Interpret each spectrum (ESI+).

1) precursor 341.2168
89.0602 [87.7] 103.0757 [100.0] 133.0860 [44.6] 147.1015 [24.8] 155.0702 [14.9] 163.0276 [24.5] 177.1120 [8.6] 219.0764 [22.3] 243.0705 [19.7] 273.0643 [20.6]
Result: [M+H]+ of C15H32O8; a weak lead is COCCOCCOCCOCCOCCOCCOCCO or something close to it. Retention time: 4.3 min.
Assigned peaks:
177.1120 C8H17O4+
147.1015 C7H15O3+
103.0757 C5H11O2+
89.0602 C4H9O2+
Candidates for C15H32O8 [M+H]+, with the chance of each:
COCCOCCOCCOCCOCCOCCOCCO, p=0.47
none of these, p=0.53

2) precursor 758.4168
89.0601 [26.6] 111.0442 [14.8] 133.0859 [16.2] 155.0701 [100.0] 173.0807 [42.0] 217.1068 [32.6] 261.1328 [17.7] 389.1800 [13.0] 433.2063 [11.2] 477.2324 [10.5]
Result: Ion formula probably C34H64NO17+. Retention time: 4.3 min.
Assigned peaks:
477.2324 C22H37O11+
433.2063 C20H33O10+
389.1800 C18H29O9+
261.1328 C12H21O6+
217.1068 C10H17O5+
173.0807 C8H13O4+
111.0442 C6H7O2+
89.0601 C4H9O2+

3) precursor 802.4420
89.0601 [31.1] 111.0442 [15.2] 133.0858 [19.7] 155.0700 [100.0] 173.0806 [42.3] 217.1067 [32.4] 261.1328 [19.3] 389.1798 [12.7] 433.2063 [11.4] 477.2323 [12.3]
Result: Ion formula probably C36H68NO18+. Retention time: 4.4 min.
Assigned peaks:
477.2323 C22H37O11+
433.2063 C20H33O10+
389.1798 C18H29O9+
261.1328 C12H21O6+
217.1067 C10H17O5+
173.0806 C8H13O4+
111.0442 C6H7O2+
89.0601 C4H9O2+

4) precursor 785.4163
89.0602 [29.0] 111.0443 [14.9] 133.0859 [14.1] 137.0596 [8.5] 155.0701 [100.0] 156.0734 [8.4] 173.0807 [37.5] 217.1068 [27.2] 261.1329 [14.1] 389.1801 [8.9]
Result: Ion formula probably C36H65O18+. Another ion of the same compound would help confirm this. Retention time: 4.4 min.
Assigned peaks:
389.1801 C18H29O9+
261.1329 C12H21O6+
217.1068 C10H17O5+
173.0807 C8H13O4+
137.0596 C8H9O2+
111.0443 C6H7O2+
89.0602 C4H9O2+

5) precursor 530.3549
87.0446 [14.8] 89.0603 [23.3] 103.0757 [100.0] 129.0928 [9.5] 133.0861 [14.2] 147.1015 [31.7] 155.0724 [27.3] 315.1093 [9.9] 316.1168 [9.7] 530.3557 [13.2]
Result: Ion formula probably C24H52NO11+. Retention time: 4.4 min.
Assigned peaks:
530.3557 C24H52NO11+ precursor
147.1015 C7H15O3+
103.0757 C5H11O2+
89.0603 C4H9O2+
87.0446 C4H7O2+

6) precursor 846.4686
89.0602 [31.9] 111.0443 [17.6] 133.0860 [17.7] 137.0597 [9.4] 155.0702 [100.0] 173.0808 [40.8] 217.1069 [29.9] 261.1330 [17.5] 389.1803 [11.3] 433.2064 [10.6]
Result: Ion formula probably C38H72NO19+. Retention time: 4.4 min.
Assigned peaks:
433.2064 C20H33O10+
389.1803 C18H29O9+
261.1330 C12H21O6+
217.1069 C10H17O5+
173.0808 C8H13O4+
137.0597 C8H9O2+
111.0443 C6H7O2+
89.0602 C4H9O2+

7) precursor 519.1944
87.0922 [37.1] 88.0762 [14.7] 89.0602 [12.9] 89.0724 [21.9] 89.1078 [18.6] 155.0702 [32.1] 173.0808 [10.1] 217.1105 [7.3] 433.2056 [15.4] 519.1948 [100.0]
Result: Small ions: 89.1078 C4H13N2+, 89.0724 C3H9N2O+, 89.0602 C4H9O2+, 88.0762 C4H10NO+, 87.0922 C4H11N2+. Often a marker: 89.0602 (polyethylene glycol unit); isomers are possible. Formula: undetermined. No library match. Retention time: 4.4 min.

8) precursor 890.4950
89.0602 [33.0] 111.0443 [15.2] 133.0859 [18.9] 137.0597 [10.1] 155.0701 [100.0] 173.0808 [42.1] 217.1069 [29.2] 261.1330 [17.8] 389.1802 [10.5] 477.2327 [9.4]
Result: Ion formula probably C40H76NO20+. Retention time: 4.5 min.
Assigned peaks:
477.2327 C22H37O11+
389.1802 C18H29O9+
261.1330 C12H21O6+
217.1069 C10H17O5+
173.0808 C8H13O4+
137.0597 C8H9O2+
111.0443 C6H7O2+
89.0602 C4H9O2+

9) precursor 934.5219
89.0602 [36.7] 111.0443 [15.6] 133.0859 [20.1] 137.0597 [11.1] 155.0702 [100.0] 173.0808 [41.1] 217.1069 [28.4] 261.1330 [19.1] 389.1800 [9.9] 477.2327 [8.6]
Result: Small ions: 89.0602 C4H9O2+. Often a marker: 89.0602 (polyethylene glycol unit); isomers are possible. Formula: undetermined. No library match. Retention time: 4.5 min.

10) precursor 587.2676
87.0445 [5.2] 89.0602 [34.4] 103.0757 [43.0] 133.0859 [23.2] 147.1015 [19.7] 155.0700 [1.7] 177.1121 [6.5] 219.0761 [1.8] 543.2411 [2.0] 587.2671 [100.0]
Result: Ion formula probably C26H44NaO13+. Another ion of the same compound would help confirm this. Retention time: 4.5 min.
Assigned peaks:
587.2671 C26H44NaO13+ precursor
177.1121 C8H17O4+
147.1015 C7H15O3+
103.0757 C5H11O2+
89.0602 C4H9O2+
87.0445 C4H7O2+

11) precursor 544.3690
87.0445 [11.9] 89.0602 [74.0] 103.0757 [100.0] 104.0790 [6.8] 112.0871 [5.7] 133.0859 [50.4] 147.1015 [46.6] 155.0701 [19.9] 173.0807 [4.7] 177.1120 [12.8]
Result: C25H54NO11+; most likely C25H50O11 as [M+NH4]+. No structure assigned. Retention time: 4.5 min.
Assigned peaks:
177.1120 C8H17O4+
173.0807 C8H13O4+
147.1015 C7H15O3+
103.0757 C5H11O2+
89.0602 C4H9O2+
87.0445 C4H7O2+

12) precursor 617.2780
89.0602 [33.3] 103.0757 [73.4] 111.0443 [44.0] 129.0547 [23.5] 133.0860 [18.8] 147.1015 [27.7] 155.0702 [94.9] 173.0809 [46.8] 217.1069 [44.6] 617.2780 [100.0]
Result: C27H46NaO14+; most likely C27H46O14 as [M+Na]+. No structure assigned. Another ion of the same compound would help confirm this. Retention time: 4.5 min.
Assigned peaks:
617.2780 C27H46NaO14+ precursor
173.0809 C8H13O4+
147.1015 C7H15O3+
129.0547 C6H9O3+
111.0443 C6H7O2+
103.0757 C5H11O2+
89.0602 C4H9O2+

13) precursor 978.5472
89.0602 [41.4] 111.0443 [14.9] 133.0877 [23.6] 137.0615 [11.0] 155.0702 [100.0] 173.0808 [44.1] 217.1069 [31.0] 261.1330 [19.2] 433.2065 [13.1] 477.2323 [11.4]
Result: Small ions: 89.0602 C4H9O2+. Often a marker: 89.0602 (polyethylene glycol unit); isomers are possible. Formula: undetermined. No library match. Retention time: 4.5 min.

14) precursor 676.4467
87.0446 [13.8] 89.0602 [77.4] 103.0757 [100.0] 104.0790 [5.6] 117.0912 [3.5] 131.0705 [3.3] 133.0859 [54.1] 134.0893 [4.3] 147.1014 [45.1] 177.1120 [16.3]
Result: C31H66NO14+; most likely C31H62O14 as [M+NH4]+. No structure assigned. Retention time: 4.5 min.
Assigned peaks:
177.1120 C8H17O4+
147.1014 C7H15O3+
103.0757 C5H11O2+
89.0602 C4H9O2+
87.0446 C4H7O2+

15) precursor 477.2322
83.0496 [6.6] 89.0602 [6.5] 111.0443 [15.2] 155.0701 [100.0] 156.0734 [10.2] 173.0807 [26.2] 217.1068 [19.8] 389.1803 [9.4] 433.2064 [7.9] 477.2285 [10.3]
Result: C22H37O11+; most likely C22H36O11 as [M+H]+. No structure assigned. Retention time: 4.5 min.
Assigned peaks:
433.2064 C20H33O10+ (loss of C2H4O)
389.1803 C18H29O9+ (loss of C4H8O2)
217.1068 C10H17O5+
173.0807 C8H13O4+
111.0443 C6H7O2+
89.0602 C4H9O2+
83.0496 C5H7O+
Candidates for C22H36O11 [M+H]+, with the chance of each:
O=C1CCCCC(=O)OCCOCCOC(=O)CCCCC(=O)OCCOCCOCCO1 (in silico), p=0.20
none of these, p=0.80

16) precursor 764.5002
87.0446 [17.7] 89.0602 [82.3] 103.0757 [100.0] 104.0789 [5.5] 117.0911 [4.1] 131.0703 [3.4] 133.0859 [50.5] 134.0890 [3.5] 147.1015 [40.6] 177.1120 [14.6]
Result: Small ions: 89.0602 C4H9O2+, 87.0446 C4H7O2+. Often a marker: 89.0602 (polyethylene glycol unit); isomers are possible. Formula: undetermined. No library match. Retention time: 4.6 min.

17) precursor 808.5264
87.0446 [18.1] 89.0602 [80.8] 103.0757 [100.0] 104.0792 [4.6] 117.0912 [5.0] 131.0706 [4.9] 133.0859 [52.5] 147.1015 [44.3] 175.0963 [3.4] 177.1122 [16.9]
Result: Small ions: 89.0602 C4H9O2+, 87.0446 C4H7O2+. Often a marker: 89.0602 (polyethylene glycol unit); isomers are possible. Formula: undetermined. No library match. Retention time: 4.6 min.

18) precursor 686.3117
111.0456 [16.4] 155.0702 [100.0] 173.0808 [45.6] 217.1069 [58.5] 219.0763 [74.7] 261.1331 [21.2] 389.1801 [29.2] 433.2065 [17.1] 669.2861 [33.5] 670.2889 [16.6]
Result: Precursor loses NH3 to 669.2861. Small ions: 111.0456 C6H7O2+. Formula: undetermined. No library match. Retention time: 4.6 min.

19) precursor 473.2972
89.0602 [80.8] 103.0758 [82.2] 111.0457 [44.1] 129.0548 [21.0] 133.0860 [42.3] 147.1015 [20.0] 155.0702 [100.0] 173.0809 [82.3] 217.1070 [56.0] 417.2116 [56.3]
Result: C21H45O11+; most likely C21H44O11 as [M+H]+. No structure assigned. A better scan would help confirm this. Retention time: 4.6 min.
Assigned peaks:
217.1070 C10H17O5+
173.0809 C8H13O4+
147.1015 C7H15O3+
129.0548 C6H9O3+
103.0758 C5H11O2+
89.0602 C4H9O2+
Candidates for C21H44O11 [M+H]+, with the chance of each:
COCCOCCOCCOCCOCCOCCOCCOCCOCCOCCO, p=0.48
none of these, p=0.52

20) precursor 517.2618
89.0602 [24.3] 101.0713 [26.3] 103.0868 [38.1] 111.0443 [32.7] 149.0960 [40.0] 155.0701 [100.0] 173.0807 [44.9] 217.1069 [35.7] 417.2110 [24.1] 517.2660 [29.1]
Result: Small ions: 103.0868 C4H11N2O+, 101.0713 C4H9N2O+, 89.0602 C4H9O2+. Often a marker: 89.0602 (polyethylene glycol unit); isomers are possible. Formula: undetermined. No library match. Retention time: 4.6 min.

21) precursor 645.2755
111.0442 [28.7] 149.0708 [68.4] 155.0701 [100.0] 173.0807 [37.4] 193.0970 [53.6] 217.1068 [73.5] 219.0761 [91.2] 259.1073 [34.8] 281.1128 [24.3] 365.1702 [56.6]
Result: Formula: undetermined. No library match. Retention time: 4.6 min.

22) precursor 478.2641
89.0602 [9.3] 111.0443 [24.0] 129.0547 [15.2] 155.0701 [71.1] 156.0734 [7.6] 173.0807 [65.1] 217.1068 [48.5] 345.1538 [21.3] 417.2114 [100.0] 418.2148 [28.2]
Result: C22H40NO10+; most likely C22H36O10 as [M+NH4]+. No structure assigned. Retention time: 4.6 min.
Assigned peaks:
417.2114 C20H33O9+ (loss of C2H7NO)
345.1538 C16H25O8+
217.1068 C10H17O5+
173.0807 C8H13O4+
129.0547 C6H9O3+
111.0443 C6H7O2+
89.0602 C4H9O2+

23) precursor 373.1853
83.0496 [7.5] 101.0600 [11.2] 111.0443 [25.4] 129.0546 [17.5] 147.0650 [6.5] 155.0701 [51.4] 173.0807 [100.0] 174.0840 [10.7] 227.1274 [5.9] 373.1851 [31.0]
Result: C18H29O8+; most likely C18H28O8 as [M+H]+. No structure assigned. Retention time: 4.7 min.
Assigned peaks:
373.1851 C18H29O8+ precursor
227.1274 C12H19O4+
173.0807 C8H13O4+
147.0650 C6H11O4+
129.0546 C6H9O3+
111.0443 C6H7O2+
101.0600 C5H9O2+
83.0496 C5H7O+
Candidates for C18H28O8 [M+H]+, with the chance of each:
O=C1CCCCC(=O)OCCOC(=O)CCCCC(=O)OCCCCO1 (in silico), p=0.12
O=C1CCCCC(=O)OCCCCOC(=O)CCC(=O)OCCCCO1 (in silico), p=0.03
none of these, p=0.85

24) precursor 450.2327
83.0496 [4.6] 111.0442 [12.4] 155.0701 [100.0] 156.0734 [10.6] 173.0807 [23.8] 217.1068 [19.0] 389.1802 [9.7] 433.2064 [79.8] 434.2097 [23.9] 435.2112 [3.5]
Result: Likely 1,4,7,14,17,20-hexaoxacyclohexacosane-8,13,21,26-tetrone, O=C1CCCCC(=O)OCCOCCOC(=O)CCCCC(=O)OCCOCCO1 (C20H32O10, [M+NH4]+). Retention time: 4.7 min.
Assigned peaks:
433.2064 C20H33O10+ (loss of NH3)
389.1802 C18H29O9+ (loss of C2H7NO)
217.1068 C10H17O5+
173.0807 C8H13O4+
111.0442 C6H7O2+
83.0496 C5H7O+
Candidates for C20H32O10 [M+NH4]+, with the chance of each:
1,4,7,14,17,20-hexaoxacyclohexacosane-8,13,21,26-tetrone, O=C1CCCCC(=O)OCCOCCOC(=O)CCCCC(=O)OCCOCCO1, p=0.74
none of these, p=0.26

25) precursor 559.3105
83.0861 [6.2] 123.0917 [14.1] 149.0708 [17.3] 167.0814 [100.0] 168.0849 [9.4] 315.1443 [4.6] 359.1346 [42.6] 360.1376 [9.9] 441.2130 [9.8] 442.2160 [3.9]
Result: Small ions: 123.0917 C7H11N2+, 83.0861 C6H11+. Formula: undetermined. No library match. Retention time: 4.7 min.

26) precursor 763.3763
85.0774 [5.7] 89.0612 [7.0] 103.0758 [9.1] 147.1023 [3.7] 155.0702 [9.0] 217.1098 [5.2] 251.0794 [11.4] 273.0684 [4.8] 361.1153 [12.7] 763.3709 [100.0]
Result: Small ions: 89.0612 C4H9O2+, 85.0774 C4H9N2+. Often a marker: 89.0612 (polyethylene glycol unit); isomers are possible. Formula: undetermined. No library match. Retention time: 4.7 min.

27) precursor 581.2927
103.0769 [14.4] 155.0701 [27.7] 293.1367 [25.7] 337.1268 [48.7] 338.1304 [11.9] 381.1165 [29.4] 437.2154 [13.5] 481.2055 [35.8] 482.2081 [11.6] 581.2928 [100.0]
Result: Small ions: 103.0769 C5H11O2+. Formula: undetermined. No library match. Retention time: 4.7 min.

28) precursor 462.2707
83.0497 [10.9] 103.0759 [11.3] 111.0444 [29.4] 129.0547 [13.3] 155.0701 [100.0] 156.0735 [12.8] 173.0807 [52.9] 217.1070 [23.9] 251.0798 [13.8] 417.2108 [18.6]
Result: Ion formula probably C22H40NO9+. The call may need more than this one scan. Retention time: 4.7 min.
Assigned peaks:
417.2108 C20H33O9+ (loss of C2H7N)
251.0798 C12H13NO5+•
217.1070 C10H17O5+
173.0807 C8H13O4+
129.0547 C6H9O3+
111.0444 C6H7O2+
103.0759 C5H11O2+
83.0497 C5H7O+

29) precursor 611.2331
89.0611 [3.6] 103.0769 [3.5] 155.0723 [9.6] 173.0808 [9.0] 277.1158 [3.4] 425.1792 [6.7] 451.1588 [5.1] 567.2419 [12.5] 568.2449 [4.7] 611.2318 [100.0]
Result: Precursor loses CO2 to 567.2419. Small ions: 103.0769 C5H11O2+, 89.0611 C4H9O2+. Often a marker: 89.0611 (polyethylene glycol unit); isomers are possible. Formula candidates: C24H39N2O16+ 0.08. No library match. Retention time: 4.7 min.

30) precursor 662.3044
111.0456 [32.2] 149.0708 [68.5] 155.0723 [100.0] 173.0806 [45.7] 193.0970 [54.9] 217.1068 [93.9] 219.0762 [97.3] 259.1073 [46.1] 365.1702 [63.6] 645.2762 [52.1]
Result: Ion formula probably C31H44N5O11+. Retention time: 4.7 min.
Assigned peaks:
645.2762 C31H41N4O11+ (loss of NH3)
259.1073 C14H15N2O3+
219.0762 C11H11N2O3+
217.1068 C10H17O5+
193.0970 C10H13N2O2+
173.0806 C8H13O4+
149.0708 C8H9N2O+
111.0456 C6H7O2+

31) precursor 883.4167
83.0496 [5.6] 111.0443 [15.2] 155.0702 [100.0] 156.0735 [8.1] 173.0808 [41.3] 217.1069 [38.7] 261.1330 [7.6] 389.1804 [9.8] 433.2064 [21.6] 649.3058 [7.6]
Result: Ion formula probably C40H67O21+. Retention time: 4.7 min.
Assigned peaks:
649.3058 C30H49O15+
433.2064 C20H33O10+
389.1804 C18H29O9+
261.1330 C12H21O6+
217.1069 C10H17O5+
173.0808 C8H13O4+
111.0443 C6H7O2+
83.0496 C5H7O+

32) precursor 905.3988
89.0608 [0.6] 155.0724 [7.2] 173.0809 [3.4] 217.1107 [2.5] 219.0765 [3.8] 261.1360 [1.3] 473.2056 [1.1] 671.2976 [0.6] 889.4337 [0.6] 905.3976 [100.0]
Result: Ion formula probably C40H66NaO21+. Another ion of the same compound would help confirm this. Retention time: 4.7 min.

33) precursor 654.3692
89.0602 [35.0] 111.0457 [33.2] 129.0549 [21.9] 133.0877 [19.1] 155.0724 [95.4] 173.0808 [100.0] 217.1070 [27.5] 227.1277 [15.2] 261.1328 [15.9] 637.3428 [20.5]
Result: Ion formula probably C30H56NO14+. Retention time: 4.8 min.
Assigned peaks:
637.3428 C30H53O14+ (loss of NH3)
261.1328 C12H21O6+
227.1277 C12H19O4+
217.1070 C10H17O5+
173.0808 C8H13O4+
129.0549 C6H9O3+
89.0602 C4H9O2+

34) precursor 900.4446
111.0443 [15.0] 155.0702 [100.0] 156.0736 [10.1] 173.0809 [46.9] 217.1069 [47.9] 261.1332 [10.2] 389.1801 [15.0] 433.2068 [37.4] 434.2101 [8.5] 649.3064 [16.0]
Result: C40H70NO21+; most likely C40H66O21 as [M+NH4]+. No structure assigned. Retention time: 4.8 min.
Assigned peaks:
649.3064 C30H49O15+
433.2068 C20H33O10+
389.1801 C18H29O9+
261.1332 C12H21O6+
217.1069 C10H17O5+
173.0809 C8H13O4+
111.0443 C6H7O2+

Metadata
Sample origin: Homo sapiens
Instrument: Q Exactive
Study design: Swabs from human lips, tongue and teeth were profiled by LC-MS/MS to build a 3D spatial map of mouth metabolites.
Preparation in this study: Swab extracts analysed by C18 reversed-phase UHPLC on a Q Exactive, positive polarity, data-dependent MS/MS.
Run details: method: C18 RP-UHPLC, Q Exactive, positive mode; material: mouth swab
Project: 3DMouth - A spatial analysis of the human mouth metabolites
